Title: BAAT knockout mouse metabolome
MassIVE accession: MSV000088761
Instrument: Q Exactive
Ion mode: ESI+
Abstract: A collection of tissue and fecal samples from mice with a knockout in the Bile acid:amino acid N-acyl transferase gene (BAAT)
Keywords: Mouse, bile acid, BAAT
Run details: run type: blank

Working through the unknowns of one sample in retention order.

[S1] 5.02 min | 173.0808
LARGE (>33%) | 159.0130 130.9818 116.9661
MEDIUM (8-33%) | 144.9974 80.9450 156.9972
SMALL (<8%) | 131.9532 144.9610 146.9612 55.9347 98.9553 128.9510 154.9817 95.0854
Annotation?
Ion formula probably C8H13O4+. May be an in-source fragment. Some main peaks are unassigned, so the spectrum may be mixed.

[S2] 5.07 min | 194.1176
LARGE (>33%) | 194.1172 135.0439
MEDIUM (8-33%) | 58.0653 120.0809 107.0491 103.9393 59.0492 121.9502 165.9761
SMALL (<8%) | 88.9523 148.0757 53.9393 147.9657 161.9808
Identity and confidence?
Likely formula C11H15NO2 ([M+H]+, ion C11H16NO2+).
Peaks: 58.0653: C3H8N+ | 59.0492: C3H7O+ | 107.0491: C7H7O+ (C4H9NO lost) | 120.0809: C8H10N+ (C3H6O2 lost) | 135.0439: C8H7O2+ (C3H9N lost) | 148.0757: C9H10NO+ (C2H6O lost) | 194.1172: C11H16NO2+ (precursor)

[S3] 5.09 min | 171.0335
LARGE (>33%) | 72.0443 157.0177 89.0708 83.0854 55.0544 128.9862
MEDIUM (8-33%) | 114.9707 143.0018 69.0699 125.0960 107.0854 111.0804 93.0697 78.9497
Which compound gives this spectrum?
Reads as calcium adduct ion (CaC6H11O3+).

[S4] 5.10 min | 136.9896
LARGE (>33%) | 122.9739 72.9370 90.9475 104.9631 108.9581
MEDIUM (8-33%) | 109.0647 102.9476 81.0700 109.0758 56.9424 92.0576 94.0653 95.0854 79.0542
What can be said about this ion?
Likely inorganic or metal-containing ion.

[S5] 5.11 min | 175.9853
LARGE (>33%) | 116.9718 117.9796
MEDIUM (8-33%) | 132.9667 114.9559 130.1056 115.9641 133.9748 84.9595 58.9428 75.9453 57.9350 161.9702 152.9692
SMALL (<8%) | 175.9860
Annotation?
Likely inorganic or metal-containing ion.

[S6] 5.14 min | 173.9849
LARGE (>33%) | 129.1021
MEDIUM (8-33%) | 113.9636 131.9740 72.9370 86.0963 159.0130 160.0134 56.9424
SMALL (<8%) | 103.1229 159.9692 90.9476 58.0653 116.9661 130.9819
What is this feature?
Reads as iron adduct ion (FeC4H8NO3+).

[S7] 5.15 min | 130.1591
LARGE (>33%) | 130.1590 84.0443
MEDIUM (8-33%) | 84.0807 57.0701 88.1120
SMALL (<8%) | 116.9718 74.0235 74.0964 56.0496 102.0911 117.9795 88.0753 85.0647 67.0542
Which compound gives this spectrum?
Composition C8H20N+; not identified further.

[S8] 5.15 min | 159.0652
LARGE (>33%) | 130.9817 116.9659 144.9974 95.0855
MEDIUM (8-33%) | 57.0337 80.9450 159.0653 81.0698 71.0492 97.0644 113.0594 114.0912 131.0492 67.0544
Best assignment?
Ion formula probably C7H11O4+. May be an in-source fragment. Some main peaks are unassigned, so the spectrum may be mixed.

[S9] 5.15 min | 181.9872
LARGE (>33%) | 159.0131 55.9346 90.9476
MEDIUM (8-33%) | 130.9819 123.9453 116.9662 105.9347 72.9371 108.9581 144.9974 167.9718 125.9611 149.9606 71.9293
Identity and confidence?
Likely inorganic or metal-containing ion.

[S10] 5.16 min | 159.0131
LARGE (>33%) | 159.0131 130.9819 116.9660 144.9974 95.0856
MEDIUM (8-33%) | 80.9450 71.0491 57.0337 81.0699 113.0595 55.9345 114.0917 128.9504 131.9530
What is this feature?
Likely inorganic or metal-containing ion.

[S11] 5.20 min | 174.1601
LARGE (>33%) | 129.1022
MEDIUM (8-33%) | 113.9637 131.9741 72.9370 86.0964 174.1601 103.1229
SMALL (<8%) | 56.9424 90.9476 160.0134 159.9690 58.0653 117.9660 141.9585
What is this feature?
Composition C8H20N3O+; not identified further. A better scan would help confirm this.
Possible structures for C8H19N3O [M+H]+ (probability): 18% 1-[3-(dimethylamino)propyl]-3-ethylurea, CCNC(=O)NCCCN(C)C | 82% something else
Peaks: 58.0653: C3H8N+ | 86.0964: C5H12N+ (C3H8N2O lost) | 103.1229: C5H15N2+ (C3H5NO lost) | 129.1022: C6H13N2O+ (C2H7N lost) | 174.1601: C8H20N3O+ (precursor)

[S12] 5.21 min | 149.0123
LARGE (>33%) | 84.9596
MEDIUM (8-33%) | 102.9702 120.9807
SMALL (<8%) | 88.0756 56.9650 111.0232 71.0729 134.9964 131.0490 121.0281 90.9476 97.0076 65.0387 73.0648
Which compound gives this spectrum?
Reads as calcium adduct ion (CaC3H9O4+).

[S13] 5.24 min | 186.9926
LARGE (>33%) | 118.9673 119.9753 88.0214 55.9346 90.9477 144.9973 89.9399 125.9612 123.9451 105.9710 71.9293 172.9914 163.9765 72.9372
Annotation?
Likely inorganic or metal-containing ion.

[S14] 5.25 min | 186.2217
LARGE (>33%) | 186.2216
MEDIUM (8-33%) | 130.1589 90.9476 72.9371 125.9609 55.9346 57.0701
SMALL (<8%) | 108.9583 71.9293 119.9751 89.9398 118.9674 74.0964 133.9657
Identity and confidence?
Composition C12H28N+; not identified further.

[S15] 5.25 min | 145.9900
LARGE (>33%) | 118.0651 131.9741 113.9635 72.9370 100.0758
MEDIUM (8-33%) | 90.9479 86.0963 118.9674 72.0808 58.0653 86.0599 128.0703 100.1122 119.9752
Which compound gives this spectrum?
Reads as iron adduct ion (FeC3H8NO2+).

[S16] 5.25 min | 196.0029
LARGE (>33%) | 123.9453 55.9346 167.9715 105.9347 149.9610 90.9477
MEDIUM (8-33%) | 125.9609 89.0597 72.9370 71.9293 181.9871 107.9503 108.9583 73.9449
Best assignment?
Likely inorganic or metal-containing ion.

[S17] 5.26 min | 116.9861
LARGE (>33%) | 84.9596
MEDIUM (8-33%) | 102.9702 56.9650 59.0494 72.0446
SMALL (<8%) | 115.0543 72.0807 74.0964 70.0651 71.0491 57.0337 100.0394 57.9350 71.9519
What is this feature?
Likely inorganic or metal-containing ion.

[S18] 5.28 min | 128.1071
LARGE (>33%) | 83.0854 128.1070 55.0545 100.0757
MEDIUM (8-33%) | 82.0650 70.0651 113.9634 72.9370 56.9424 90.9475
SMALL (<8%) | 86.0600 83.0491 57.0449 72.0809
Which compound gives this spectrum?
[M+H]+ of C7H13NO; best candidate, uncertain: N-Cyclohexylformamide, O=CNC1CCCCC1.
Possible structures for C7H13NO [M+H]+ (probability): 54% N-Cyclohexylformamide, O=CNC1CCCCC1 | 46% something else
Peaks: 55.0545: C4H7+ (C3H7NO lost) | 70.0651: C4H8N+ (C3H6O lost) | 82.0650: C5H8N+ (C2H6O lost) | 83.0491: C5H7O+ (C2H7N lost) | 83.0854: C6H11+ (CH3NO lost) | 86.0600: C4H8NO+ (C3H6 lost) | 100.0757: C5H10NO+ (C2H4 lost) | 128.1070: C7H14NO+ (precursor)

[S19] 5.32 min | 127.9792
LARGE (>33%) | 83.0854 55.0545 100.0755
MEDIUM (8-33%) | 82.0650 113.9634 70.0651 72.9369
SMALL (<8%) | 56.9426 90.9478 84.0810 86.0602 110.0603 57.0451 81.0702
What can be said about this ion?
Formula: undetermined. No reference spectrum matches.

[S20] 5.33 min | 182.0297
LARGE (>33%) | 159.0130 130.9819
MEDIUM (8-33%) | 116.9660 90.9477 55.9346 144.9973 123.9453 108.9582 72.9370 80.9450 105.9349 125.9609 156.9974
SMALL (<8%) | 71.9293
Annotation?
Likely inorganic or metal-containing ion.

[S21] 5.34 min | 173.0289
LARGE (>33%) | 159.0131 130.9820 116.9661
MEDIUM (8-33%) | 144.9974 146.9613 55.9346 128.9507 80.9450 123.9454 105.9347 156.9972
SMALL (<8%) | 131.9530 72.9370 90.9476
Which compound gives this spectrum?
Likely inorganic or metal-containing ion.

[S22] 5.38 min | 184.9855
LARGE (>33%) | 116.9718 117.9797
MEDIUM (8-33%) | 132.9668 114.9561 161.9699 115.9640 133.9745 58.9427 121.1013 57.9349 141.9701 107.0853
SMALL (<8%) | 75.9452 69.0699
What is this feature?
Likely inorganic or metal-containing ion.

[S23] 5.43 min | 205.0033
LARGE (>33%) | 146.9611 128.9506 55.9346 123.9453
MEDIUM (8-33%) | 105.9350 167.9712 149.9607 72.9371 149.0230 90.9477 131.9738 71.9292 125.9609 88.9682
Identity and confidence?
Likely inorganic or metal-containing ion.

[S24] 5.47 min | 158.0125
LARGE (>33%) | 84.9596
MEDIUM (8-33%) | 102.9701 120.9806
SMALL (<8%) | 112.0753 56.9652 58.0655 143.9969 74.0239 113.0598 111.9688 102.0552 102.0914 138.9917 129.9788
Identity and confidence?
Likely inorganic or metal-containing ion.

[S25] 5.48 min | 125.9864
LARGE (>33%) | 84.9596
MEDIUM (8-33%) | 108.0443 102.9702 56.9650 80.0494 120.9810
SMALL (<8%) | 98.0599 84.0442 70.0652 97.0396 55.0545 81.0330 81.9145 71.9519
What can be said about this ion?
Reads as calcium adduct ion (CaC3H4NO2+).

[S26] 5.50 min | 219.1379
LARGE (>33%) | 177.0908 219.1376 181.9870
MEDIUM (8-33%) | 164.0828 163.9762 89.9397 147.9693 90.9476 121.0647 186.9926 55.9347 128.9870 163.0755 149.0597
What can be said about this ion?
Likely formula C14H18O2 ([M+H]+, ion C14H19O2+).

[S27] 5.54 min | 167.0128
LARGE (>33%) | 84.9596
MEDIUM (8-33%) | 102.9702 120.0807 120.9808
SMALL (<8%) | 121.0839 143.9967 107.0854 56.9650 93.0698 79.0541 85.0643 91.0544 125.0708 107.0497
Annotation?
Likely inorganic or metal-containing ion.

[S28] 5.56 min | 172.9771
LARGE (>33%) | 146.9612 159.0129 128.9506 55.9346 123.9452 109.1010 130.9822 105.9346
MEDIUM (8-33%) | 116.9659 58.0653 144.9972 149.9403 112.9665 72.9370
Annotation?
Likely inorganic or metal-containing ion.

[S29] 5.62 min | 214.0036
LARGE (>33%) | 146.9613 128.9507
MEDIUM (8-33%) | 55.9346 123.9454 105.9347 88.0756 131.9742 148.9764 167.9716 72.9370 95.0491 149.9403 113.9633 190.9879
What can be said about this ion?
Likely inorganic or metal-containing ion.
